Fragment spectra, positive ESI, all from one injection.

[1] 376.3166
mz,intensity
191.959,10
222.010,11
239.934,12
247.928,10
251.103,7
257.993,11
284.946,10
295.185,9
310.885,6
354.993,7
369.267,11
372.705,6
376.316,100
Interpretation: Tentative composition C22H43NNaO2+. This ion alone may not settle the call. tR 11.7 min.

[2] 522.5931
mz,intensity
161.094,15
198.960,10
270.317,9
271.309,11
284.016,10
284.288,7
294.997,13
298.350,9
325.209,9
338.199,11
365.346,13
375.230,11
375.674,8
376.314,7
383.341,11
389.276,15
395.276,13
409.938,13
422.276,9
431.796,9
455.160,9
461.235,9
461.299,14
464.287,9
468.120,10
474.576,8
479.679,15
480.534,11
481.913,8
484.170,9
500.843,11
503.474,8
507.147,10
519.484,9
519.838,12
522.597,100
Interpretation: Tentative composition C36H76N+. A better scan would help confirm this. Much of the strong signal is not assigned to this ion. tR 11.9 min.

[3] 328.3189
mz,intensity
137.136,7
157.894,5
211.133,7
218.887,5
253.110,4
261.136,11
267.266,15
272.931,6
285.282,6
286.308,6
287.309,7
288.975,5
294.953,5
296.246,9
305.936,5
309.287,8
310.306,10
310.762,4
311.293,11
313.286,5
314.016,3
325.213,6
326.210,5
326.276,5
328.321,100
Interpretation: Ion formula C20H42NO2+; adduct and structure open. A better scan would help confirm this. tR 11.9 min.

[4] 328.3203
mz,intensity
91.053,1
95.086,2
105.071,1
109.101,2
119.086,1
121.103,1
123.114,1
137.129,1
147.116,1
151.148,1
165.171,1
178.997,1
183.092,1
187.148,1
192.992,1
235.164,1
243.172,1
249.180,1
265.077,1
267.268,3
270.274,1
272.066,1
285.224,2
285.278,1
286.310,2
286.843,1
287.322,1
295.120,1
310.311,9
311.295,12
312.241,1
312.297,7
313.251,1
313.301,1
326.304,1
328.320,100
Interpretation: [M+H]+ of C20H41NO2; a weak lead is NAE 18:0, CCCCCCCCCCCCCCCCCC(=O)NCCO or something close to it. Confidence 0.58. tR 12.0 min.
Chance of each structure for C20H41NO2 [M+H]+: NAE 18:0, CCCCCCCCCCCCCCCCCC(=O)NCCO (58%); not listed (42%)
Fragment ions: 328.320 C20H42NO2+ precursor; 311.295 C20H39O2+; 310.311 C20H40NO+; 286.310 C18H40NO+; 285.278 C18H37O2+; 267.268 C18H35O+; 151.148 C11H19+; 147.116 C11H15+; 119.086 C9H11+; 109.101 C8H13+; 105.071 C8H9+; 95.086 C7H11+; 91.053 C7H7+

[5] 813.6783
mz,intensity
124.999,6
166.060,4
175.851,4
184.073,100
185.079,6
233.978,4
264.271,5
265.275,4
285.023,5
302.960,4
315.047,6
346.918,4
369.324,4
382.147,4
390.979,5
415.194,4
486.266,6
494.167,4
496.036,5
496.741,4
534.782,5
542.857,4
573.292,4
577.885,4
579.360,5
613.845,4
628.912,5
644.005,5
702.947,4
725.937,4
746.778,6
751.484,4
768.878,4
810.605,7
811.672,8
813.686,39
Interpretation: Likely the lipid SM 42:2;O2 (C47H93N2O6P, [M+H]+). A better scan would help confirm this. Confidence 0.72. tR 12.1 min.
Fragment ions: 813.686 C47H94N2O6P+ precursor; 264.271 C18H34N+

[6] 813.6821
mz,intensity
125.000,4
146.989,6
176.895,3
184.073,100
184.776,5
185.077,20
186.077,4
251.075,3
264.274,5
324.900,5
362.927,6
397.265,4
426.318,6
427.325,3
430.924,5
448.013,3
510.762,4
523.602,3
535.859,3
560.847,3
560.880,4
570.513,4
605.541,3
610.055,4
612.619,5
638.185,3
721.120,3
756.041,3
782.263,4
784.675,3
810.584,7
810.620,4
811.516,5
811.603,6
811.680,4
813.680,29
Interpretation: Ion C47H94N2O6P+, likely [M+H]+ of C47H93N2O6P; structure open. Confidence 0.75. tR 12.1 min.
Fragment ions: 813.680 C47H94N2O6P+ precursor; 184.073 C5H15NO4P+

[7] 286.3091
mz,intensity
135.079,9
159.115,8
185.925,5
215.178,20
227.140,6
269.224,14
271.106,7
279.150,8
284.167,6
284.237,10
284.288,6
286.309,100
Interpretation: Tentative composition C18H40NO+. A better scan would help confirm this. tR 12.3 min.

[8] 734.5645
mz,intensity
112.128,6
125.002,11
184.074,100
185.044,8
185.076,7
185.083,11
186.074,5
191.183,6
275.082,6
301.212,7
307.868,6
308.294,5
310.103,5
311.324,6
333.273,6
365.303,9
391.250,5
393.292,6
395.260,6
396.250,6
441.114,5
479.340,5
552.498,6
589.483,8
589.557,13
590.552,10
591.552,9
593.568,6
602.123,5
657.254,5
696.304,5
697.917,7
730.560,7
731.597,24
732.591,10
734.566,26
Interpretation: A weak lead: PC 32:0, C40H80NO8P, [M+H]+. Confidence 0.56. tR 12.4 min.
Fragment ions: 734.566 C40H81NO8P+ precursor; 591.552 C35H76O4P+; 590.552 C38H72NO3+; 589.557 C39H73O3+; 589.483 C37H65O5+; 552.498 C34H66NO4+; 365.303 C23H41O3+; 308.294 C20H38NO+; 301.212 C20H29O2+; 186.074 C8H12NO4+; 185.044 C8H9O5+

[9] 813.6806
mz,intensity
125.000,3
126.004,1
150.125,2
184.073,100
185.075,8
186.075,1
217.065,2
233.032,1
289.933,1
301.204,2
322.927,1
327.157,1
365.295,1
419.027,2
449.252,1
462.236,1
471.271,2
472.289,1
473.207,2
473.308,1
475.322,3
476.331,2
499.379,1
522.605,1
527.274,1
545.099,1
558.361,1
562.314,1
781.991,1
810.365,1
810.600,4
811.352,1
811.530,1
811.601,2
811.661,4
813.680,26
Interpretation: Ion C47H94N2O6P+, likely [M+H]+ of C47H93N2O6P; structure open. Confidence 0.75. tR 12.4 min.

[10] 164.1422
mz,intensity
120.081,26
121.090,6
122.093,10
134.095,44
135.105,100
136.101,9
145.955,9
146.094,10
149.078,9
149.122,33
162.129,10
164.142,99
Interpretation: Ion C11H18N+, likely [M+H]+ of C11H17N; structure open. A better scan would help confirm this. Confidence 0.72. tR 12.4 min.
Fragment ions: 164.142 C11H18N+ precursor; 134.095 C9H12N+; 120.081 C8H10N+

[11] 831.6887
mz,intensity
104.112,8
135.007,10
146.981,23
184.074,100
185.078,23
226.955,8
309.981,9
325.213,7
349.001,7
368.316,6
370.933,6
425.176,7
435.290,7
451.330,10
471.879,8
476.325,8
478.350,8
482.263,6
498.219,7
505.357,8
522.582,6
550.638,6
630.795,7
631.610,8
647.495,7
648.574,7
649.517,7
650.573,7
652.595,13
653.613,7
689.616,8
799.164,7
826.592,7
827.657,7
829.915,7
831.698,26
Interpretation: A weak lead: SM 42:0;O4, C47H97N2O8P, [M+H-H2O]+. A better scan would help confirm this. Confidence 0.60. tR 12.6 min.
Fragment ions: 831.698 C47H96N2O7P+ precursor; 689.616 C41H86O5P+; 649.517 C36H74O7P+; 647.495 C36H72O7P+; 368.316 C22H42NO3+

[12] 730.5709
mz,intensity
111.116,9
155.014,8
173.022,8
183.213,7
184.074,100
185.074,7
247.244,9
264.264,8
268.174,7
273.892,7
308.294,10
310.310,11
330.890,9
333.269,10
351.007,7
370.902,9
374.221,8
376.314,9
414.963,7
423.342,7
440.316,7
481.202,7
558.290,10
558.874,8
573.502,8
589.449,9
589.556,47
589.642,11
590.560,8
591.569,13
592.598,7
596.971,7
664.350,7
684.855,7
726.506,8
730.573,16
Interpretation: Tentative composition C41H81NO7P+. A better scan would help confirm this. Confidence 0.82. tR 12.6 min.
Fragment ions: 730.573 C41H81NO7P+ precursor; 591.569 C39H75O3+; 589.556 C39H73O3+; 440.316 C21H47NO6P+; 310.310 C20H40NO+; 308.294 C20H38NO+; 247.244 C18H31+; 111.116 C8H15+

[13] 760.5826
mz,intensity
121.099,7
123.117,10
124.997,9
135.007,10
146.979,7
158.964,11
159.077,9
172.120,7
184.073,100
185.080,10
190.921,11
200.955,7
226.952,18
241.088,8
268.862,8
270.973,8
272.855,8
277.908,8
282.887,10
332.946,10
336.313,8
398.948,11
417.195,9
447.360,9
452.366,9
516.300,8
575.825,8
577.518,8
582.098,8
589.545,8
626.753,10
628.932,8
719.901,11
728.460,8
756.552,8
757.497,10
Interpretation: Likely the lipid PC 34:1 (C42H82NO8P, [M+H]+). Confidence 0.89. tR 12.7 min.
Fragment ions: 577.518 C37H69O4+; 447.360 C25H52O4P+; 185.080 C9H13O4+; 184.073 C5H15NO4P+; 123.117 C9H15+

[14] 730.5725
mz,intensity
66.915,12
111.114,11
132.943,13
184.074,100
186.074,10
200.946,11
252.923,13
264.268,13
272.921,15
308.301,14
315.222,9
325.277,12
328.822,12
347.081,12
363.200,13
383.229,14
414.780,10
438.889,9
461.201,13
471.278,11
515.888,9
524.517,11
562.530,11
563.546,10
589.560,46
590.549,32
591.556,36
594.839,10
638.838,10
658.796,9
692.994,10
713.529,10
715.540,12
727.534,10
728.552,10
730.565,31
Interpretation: Tentative composition C41H81NO7P+. A better scan would help confirm this. Confidence 0.81. tR 12.7 min.
Fragment ions: 730.565 C41H81NO7P+ precursor; 590.549 C38H72NO3+; 589.560 C39H73O3+; 264.268 C18H34N+; 186.074 C8H12NO4+

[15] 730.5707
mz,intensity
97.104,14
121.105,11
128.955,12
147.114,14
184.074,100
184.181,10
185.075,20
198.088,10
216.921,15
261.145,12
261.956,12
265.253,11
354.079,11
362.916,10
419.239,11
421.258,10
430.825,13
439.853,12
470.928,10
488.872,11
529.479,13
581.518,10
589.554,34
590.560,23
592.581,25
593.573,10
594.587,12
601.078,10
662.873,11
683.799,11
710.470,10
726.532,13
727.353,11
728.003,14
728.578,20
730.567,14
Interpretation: Tentative composition C41H81NO7P+. A better scan would help confirm this. tR 12.8 min.

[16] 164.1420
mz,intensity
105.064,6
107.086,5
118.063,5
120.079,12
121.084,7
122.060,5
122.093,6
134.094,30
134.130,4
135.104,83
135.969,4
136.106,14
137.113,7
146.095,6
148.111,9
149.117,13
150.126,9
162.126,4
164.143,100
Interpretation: Ion C11H18N+, likely [M+H]+ of C11H17N; structure open. A better scan would help confirm this. Confidence 0.82. tR 12.9 min.
Fragment ions: 164.143 C11H18N+ precursor; 150.126 C10H16N+; 148.111 C10H14N+; 120.079 C8H10N+; 107.086 C8H11+

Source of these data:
Source given for the study: mixed oral bacterial isolates
Acquired on: maXis
Preparation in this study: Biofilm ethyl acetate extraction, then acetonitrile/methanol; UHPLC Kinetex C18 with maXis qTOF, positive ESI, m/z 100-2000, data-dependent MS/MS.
This injection: material: biofilm extract
Dataset: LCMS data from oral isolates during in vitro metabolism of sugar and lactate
Keywords: oral bacteria
